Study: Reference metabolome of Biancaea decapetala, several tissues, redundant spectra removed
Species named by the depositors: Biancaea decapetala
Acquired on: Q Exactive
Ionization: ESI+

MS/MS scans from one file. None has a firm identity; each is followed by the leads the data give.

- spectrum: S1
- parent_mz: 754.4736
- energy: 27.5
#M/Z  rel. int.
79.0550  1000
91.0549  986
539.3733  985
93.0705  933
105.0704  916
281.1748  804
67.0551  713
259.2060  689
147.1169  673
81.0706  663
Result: Fragments with one fitting formula: 147.1169 C11H15+, 105.0704 C8H9+, 93.0705 C7H9+, 91.0549 C7H7+. Formula: undetermined. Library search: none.

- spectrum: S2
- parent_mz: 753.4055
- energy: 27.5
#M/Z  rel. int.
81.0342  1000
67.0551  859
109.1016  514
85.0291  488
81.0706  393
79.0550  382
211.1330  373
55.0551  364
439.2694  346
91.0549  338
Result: Fragments with one fitting formula: 109.1016 C8H13+, 91.0549 C7H7+. Formula: undetermined. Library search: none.

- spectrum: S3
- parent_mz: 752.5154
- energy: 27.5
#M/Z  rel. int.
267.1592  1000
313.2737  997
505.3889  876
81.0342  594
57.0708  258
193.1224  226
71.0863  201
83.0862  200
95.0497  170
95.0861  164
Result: Fragments with one fitting formula: 95.0861 C7H11+, 95.0497 C6H7O+, 83.0862 C6H11+. Formula: undetermined. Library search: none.

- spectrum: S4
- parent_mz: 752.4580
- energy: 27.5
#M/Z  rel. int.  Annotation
555.3683  1000  C34H51O6+
105.0703  380  C8H9+
275.2006  355  C18H27O2+
91.0548  321  C7H7+
79.0550  314  C6H7+
81.0706  306  C6H9+
93.0705  283  C7H9+
281.1749  276  C16H25O4+
67.0551  240  C5H7+
119.0858  232  C9H11+
Result: Best ion formula, uncertain: C40H66NO12+.

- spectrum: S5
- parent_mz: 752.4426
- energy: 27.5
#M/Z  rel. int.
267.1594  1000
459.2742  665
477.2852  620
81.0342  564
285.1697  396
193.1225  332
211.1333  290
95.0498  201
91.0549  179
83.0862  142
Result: Fragments with one fitting formula: 95.0498 C6H7O+, 91.0549 C7H7+, 83.0862 C6H11+. Formula: undetermined. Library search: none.

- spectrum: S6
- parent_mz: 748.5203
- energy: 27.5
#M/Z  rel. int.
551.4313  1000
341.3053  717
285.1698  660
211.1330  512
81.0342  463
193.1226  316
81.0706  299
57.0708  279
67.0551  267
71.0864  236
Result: Tentative formulas, best first: C39H74NO12+, score 0.48. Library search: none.

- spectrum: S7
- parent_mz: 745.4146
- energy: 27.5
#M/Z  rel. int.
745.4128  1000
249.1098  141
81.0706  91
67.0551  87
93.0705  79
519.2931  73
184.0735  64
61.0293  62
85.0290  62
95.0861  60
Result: Fragments with one fitting formula: 95.0861 C7H11+, 93.0705 C7H9+, 85.0290 C4H5O2+. Formula: undetermined. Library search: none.

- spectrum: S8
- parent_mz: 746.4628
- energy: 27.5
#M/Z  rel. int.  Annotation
184.0735  1000  C5H15NO4P+
86.0971  286  C5H12N+
125.0001  204  C2H6O4P+
728.4506  132  C38H67NO10P+
60.0817  68  C3H10N+
71.0737  32
98.9847  31
Result: Tentatively the lipid PC 30:4;O3 (C38H68NO11P, [M+H]+).

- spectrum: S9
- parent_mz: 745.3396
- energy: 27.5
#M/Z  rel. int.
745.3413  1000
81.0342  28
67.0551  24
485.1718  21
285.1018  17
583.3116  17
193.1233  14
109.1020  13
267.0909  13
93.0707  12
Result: Formula: undetermined. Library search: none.

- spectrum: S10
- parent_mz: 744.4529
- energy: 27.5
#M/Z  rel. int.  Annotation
255.1592  1000  C14H23O4+
449.2902  931  C26H41O6+
67.0551  870  C5H7+
93.0705  838  C7H9+
79.0550  740  C6H7+
529.3530  663
81.0706  642  C6H9+
135.1170  628  C10H15+
107.0861  606  C8H11+
91.0549  453  C7H7+
Result: Best ion formula, uncertain: C38H66NO13+.

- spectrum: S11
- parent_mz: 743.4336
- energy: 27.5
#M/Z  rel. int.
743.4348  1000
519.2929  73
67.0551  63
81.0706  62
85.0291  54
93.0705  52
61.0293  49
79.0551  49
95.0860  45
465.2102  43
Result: Fragments with one fitting formula: 95.0860 C7H11+, 93.0705 C7H9+. Formula: undetermined. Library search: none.

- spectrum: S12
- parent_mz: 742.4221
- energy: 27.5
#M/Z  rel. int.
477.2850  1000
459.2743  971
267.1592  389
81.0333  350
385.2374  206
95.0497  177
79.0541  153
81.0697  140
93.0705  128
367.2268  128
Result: Fragments with one fitting formula: 95.0497 C6H7O+, 93.0705 C7H9+, 81.0697 C6H9+, 81.0333 C5H5O+, 79.0541 C6H7+. Formula: undetermined. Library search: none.

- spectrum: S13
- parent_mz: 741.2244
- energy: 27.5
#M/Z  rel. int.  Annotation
287.0553  1000  C15H11O6+
85.0292  160  C4H5O2+
71.0500  130  C4H7O+
129.0550  52  C6H9O3+
Result: Tentatively CC1OC(Oc2c(-c3ccc(O)cc3)oc3cc(OC4OC(CO)C(O)C(O)C4OC4OC(C)C(O)C(O)C4O)cc(O)c3c2=O)C(O)C(O)C1O or a related isomer (C33H40O19, [M+H]+).
Ranked candidates for C33H40O19 [M+H]+: 0.16 Kaempferol-3-Glucoside-2''-Rhamnoside-7-Rhamnoside, CC1OC(Oc2cc(O)c3c(=O)c(OC4OC(CO)C(O)C(O)C4OC4OC(C)C(O)C(O)C4O)c(-c4ccc(O)cc4)oc3c2)C(O)C(O)C1O; 0.10 CC1OC(Oc2cc(O)c3c(=O)c(OC4OC(C)C(O)C(O)C4OC4OC(CO)C(O)C(O)C4O)c(-c4ccc(O)cc4)oc3c2)C(O)C(O)C1O; 0.09 CC1OC(Oc2c(-c3ccc(O)cc3)oc3cc(OC4OC(CO)C(O)C(O)C4OC4OC(C)C(O)C(O)C4O)cc(O)c3c2=O)C(O)C(O)C1O; 0.08 CC1OC(Oc2cc(O)c3c(=O)c(OC4OC(C)C(OC5OC(CO)C(O)C(O)C5O)C(O)C4O)c(-c4ccc(O)cc4)oc3c2)C(O)C(O)C1O; 0.57 not listed

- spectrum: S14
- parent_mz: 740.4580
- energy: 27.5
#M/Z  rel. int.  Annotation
283.1541  1000  C15H23O5+
335.2581  919  C21H35O3+
543.3684  908  C33H51O6+
227.1279  729  C12H19O4+
163.1119  562  C11H15O+
95.0861  482  C7H11+
135.1170  479  C10H15+
93.0705  466  C7H9+
81.0706  379  C6H9+
67.0551  364  C5H7+
Result: Best ion formula, uncertain: C39H66NO12+.

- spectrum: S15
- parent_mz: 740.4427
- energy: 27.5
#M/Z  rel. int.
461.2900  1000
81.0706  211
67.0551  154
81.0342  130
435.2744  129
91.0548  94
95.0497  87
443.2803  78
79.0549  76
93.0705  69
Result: Fragments with one fitting formula: 95.0497 C6H7O+, 93.0705 C7H9+, 91.0548 C7H7+. Formula: undetermined. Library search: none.

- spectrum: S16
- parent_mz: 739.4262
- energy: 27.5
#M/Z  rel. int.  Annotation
67.0551  1000  C5H7+
81.0342  997  C5H5O+
81.0706  968  C6H9+
91.0548  894  C7H7+
559.3631  858  C33H51O7+
275.2010  765  C18H27O2+
79.0549  733  C6H7+
105.0703  704  C8H9+
211.1325  667  C12H19O3+
119.0860  636  C9H11+
Result: Best ion formula, uncertain: C39H63O13+.

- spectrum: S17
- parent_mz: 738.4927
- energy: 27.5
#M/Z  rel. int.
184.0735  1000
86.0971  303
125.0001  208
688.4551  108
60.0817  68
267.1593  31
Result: Fragments with one fitting formula: 86.0971 C5H12N+. Tentative formulas, best first: C37H73NO11P+, score 0.21. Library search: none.

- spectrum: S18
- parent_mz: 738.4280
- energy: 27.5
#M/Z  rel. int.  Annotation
81.0343  1000  C5H5O+
267.1594  704  C15H23O4+
495.2957  563
459.2750  525
211.1331  516  C12H19O3+
193.1226  462  C12H17O2+
477.2854  459
91.0549  448  C7H7+
81.0706  380  C6H9+
285.1698  352  C15H25O5+
Result: C35H64NO15+; most likely C35H60O15 as [M+NH4]+. No structure assigned.

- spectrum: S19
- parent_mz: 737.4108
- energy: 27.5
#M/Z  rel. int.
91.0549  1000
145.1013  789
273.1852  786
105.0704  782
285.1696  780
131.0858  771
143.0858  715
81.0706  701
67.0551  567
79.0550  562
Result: Tentative formulas, best first: C39H61O13+, score 0.59. Top candidate: [M+H]+ of C39H60O13. Assuming C39H61O13+: fragments: 285.1696 C15H25O5+, 273.1852 C18H25O2+, 145.1013 C11H13+, 143.0858 C11H11+, 131.0858 C10H11+, 105.0704 C8H9+, 91.0549 C7H7+, 81.0706 C6H9+, 79.0550 C6H7+, 67.0551 C5H7+. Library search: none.

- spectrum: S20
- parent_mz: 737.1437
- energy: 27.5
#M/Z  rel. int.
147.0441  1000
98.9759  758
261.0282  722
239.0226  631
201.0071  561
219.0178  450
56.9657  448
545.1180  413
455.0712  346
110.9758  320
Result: Formula: undetermined. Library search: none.

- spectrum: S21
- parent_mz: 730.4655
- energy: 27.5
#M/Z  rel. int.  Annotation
184.0735  1000  C5H15NO4P+
86.0971  303  C5H12N+
125.0001  191  C2H6O4P+
730.4651  73  C38H69NO10P+ precursor
60.0817  58  C3H10N+
71.0738  31
Result: Probably PC 30:4;O2, C38H69NO10P, as [M]+.

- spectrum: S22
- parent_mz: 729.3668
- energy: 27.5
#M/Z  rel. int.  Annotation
729.3669  1000  C34H58NaO15+ precursor
501.2309  115  C22H38NaO11+
469.2044  100  C21H34NaO10+
85.0291  42  C4H5O2+
283.1514  35  C13H24NaO5+
61.0293  28  C2H5O2+
97.0291  28  C5H5O2+
91.0548  27  C7H7+
73.0292  24  C3H5O2+
193.1230  24  C12H17O2+
Result: Best ion formula, uncertain: C34H58NaO15+.

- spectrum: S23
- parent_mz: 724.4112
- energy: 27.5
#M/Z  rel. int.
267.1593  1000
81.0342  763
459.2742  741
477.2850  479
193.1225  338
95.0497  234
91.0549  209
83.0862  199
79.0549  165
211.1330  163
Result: Fragments with one fitting formula: 95.0497 C6H7O+, 91.0549 C7H7+. Formula: undetermined. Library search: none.

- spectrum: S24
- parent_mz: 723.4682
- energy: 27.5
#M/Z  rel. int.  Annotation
81.0706  1000  C6H9+
67.0551  770  C5H7+
93.0705  509  C7H9+
79.0550  459  C6H7+
91.0549  361  C7H7+
561.4155  354  C34H57O6+
95.0861  352  C7H11+
503.3735  343  C31H51O5+
133.1015  270  C10H13+
105.0704  258  C8H9+
Result: Best ion formula, uncertain: C40H67O11+.

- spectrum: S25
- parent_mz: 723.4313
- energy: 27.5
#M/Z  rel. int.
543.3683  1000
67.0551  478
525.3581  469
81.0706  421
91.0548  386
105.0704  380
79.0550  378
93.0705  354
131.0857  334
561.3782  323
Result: Precursor loses C6H10O5 to 561.3782, C6H12O6 to 543.3683. Fragments with one fitting formula: 131.0857 C10H11+, 105.0704 C8H9+, 93.0705 C7H9+, 91.0548 C7H7+. Formula: undetermined. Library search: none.

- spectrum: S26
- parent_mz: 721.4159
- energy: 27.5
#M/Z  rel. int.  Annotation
81.0706  1000  C6H9+
81.0342  957  C5H5O+
275.2008  850  C18H27O2+
91.0549  680  C7H7+
67.0551  615  C5H7+
79.0550  615  C6H7+
105.0704  586  C8H9+
119.0859  570  C9H11+
541.3526  513  C33H49O6+
349.2379  470  C21H33O4+
Result: C39H61O12+; most likely C39H60O12 as [M+H]+. No structure assigned.

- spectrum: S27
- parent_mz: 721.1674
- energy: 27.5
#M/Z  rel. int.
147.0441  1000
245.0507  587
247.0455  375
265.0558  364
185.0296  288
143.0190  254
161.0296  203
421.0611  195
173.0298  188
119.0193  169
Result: Formula: undetermined. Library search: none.

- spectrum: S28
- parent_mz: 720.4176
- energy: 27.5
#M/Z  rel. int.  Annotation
81.0342  1000  C5H5O+
523.3275  972  C29H47O8+
239.1645  721  C14H23O3+
285.1699  703  C15H25O5+
211.1332  597  C12H19O3+
221.1538  567  C14H21O2+
91.0549  492  C7H7+
81.0707  478  C6H9+
79.0550  443  C6H7+
193.1226  430  C12H17O2+
Result: Tentatively the lipid MGDG 26:4;O4 (C35H58O14, [M+NH4]+).

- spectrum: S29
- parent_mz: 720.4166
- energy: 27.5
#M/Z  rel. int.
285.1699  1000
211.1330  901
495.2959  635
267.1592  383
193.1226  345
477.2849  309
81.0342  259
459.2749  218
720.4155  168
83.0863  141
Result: Formula: undetermined. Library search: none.

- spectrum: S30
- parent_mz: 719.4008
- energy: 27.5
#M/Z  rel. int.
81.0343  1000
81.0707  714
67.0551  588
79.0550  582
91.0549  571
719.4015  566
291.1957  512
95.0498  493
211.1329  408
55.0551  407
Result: Fragments with one fitting formula: 95.0498 C6H7O+, 91.0549 C7H7+. Formula: undetermined. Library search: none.

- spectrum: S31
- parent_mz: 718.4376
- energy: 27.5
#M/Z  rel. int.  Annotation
67.0551  1000  C5H7+
109.1016  800  C8H13+
229.1436  679  C12H21O4+
423.2745  539  C24H39O6+
503.3370  428
81.0706  427  C6H9+
93.0705  261  C7H9+
79.0549  244  C6H7+
275.2007  235  C18H27O2+
91.0548  225  C7H7+
Result: C36H64NO13+; most likely C36H60O13 as [M+NH4]+. No structure assigned.

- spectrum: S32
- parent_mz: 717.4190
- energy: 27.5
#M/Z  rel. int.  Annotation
717.4190  1000  C38H62NaO11+ precursor
519.2933  69  C27H44NaO8+
67.0551  60  C5H7+
81.0707  60  C6H9+
61.0292  52  C2H5O2+
73.0293  52  C3H5O2+
93.0706  51  C7H9+
79.0549  46  C6H7+
439.1938  46  C20H32NaO9+
97.0290  45  C5H5O2+
Result: C38H62NaO11+; most likely C38H62O11 as [M+Na]+. No structure assigned.

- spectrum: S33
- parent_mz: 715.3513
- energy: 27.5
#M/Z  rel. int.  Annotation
715.3514  1000  C33H56NaO15+ precursor
469.2047  130  C21H34NaO10+
443.1894  56  C19H32NaO10+
487.2159  55  C21H36NaO11+
81.0342  51  C5H5O+
85.0291  46  C4H5O2+
61.0293  36  C2H5O2+
91.0549  36  C7H7+
97.0290  36  C5H5O2+
73.0292  31  C3H5O2+
Result: Best ion formula, uncertain: C33H56NaO15+.

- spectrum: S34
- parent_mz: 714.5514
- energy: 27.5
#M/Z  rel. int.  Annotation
262.2530  1000  C18H32N+
516.4776  330  C34H62NO2+
534.4879  207  C34H64NO3+
94.0657  169  C6H8N+
67.0551  113  C5H7+
81.0706  101  C6H9+
93.0704  93  C7H9+
79.0549  91  C6H7+
91.0548  87  C7H7+
95.0861  81  C7H11+
Result: Tentatively the lipid HexCer 34:2;O3 (C40H75NO9, [M+H]+).
